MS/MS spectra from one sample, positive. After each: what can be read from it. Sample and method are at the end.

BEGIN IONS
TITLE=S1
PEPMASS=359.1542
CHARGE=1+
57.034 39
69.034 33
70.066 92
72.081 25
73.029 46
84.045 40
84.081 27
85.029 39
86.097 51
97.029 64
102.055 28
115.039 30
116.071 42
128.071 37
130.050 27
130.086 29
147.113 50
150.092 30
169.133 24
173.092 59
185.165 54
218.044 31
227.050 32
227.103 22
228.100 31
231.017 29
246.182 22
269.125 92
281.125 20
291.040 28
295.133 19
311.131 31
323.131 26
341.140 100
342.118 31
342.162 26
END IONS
Fragments with one fitting formula: 147.113 C6H15N2O2+, 130.050 C5H8NO3+, 128.071 C6H10NO2+, 116.071 C5H10NO2+, 115.039 C5H7O3+, 102.055 C4H8NO2+, 97.029 C5H5O2+, 86.097 C5H12N+, 85.029 C4H5O2+, 84.081 C5H10N+, 84.045 C4H6NO+, 73.029 C3H5O2+, 72.081 C4H10N+, 70.066 C4H8N+, 69.034 C4H5O+, 57.034 C3H5O+. tR 242 s.

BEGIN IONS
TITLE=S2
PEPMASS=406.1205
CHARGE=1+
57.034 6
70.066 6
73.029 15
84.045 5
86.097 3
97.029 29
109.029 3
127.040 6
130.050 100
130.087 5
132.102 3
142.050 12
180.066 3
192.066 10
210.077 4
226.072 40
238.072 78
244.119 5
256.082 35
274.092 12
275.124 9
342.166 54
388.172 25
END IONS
Fragments with one fitting formula: 142.050 C6H8NO3+, 130.087 C6H12NO2+, 130.050 C5H8NO3+, 127.040 C6H7O3+, 97.029 C5H5O2+, 84.045 C4H6NO+, 73.029 C3H5O2+, 70.066 C4H8N+, 57.034 C3H5O+. tR 242 s.

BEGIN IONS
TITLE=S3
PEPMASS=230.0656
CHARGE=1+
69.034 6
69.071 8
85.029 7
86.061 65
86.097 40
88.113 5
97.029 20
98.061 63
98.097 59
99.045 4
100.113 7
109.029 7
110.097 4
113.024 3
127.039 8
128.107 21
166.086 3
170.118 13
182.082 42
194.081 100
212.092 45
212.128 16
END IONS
Fragments with one fitting formula: 127.039 C6H7O3+, 109.029 C6H5O2+, 98.061 C5H8NO+, 97.029 C5H5O2+, 86.061 C4H8NO+, 85.029 C4H5O2+, 69.071 C5H9+, 69.034 C4H5O+. tR 242 s.

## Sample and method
Source given for the study: cereal vinegar sediment (food)
Mass spectrometer: Q Exactive HF-X
Material: cereal vinegar sediment
Method: positive mode, HSS T3, Q Exactive HF-X
Extract: 80% methanol
Data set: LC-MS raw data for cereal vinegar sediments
Keywords: cereal vinegar sediment, LC-MS
